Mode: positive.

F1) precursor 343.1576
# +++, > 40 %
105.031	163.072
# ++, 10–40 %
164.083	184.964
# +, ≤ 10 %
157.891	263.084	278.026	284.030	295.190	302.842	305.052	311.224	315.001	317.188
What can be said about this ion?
Ion formula probably C20H23O5+. A better scan would help confirm this. Much of the strong signal is not assigned to this ion. Retention time: 46 s.

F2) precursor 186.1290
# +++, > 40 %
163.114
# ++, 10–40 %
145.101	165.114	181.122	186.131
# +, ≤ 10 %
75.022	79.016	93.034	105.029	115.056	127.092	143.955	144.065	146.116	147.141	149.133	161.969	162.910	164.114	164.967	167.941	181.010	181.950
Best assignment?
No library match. No formula scored well. By mass alone: 145.101 C11H13+. Retention time: 196 s.

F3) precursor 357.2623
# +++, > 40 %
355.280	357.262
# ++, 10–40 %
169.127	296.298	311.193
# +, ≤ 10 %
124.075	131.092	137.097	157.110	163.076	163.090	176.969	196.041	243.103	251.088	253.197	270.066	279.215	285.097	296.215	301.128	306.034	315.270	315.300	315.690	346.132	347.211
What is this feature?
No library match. No formula scored well. Mass differences fit C6H6 to 279.215. By mass alone: 137.097 C9H13O+. Retention time: 259 s.

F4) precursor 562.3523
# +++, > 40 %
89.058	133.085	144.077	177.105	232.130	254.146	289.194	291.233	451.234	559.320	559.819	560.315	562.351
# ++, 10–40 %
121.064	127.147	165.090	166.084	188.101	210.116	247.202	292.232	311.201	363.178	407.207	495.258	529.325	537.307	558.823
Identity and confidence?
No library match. No formula scored well. By mass alone: 127.147 C9H19+, 89.058 C4H9O2+. Retention time: 280 s.

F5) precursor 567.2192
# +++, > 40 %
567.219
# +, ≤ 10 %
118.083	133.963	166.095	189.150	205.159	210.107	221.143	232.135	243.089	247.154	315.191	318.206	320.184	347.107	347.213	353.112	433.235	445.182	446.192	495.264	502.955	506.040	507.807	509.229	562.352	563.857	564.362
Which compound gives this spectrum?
Ion formula probably C29H36NaO10+. Retention time: 282 s.

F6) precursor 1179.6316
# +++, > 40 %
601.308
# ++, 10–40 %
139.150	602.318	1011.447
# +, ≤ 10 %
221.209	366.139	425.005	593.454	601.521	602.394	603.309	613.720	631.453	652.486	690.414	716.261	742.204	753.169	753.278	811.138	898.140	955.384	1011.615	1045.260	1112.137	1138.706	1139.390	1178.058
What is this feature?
Ion formula probably C56H102NaO20P2+. Another ion of the same compound would help confirm this. Much of the strong signal is not assigned to this ion. Retention time: 320 s.

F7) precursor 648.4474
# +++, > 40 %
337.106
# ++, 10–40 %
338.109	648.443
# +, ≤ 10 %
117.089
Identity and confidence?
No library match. Tentative formulas, best first: C37H62NO8+ 0.12. Retention time: 447 s.

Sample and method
Species: Homo sapiens
MS platform: maXis
Clinical group: healthy
Material: feces
Title: DrugMetabolism
Repository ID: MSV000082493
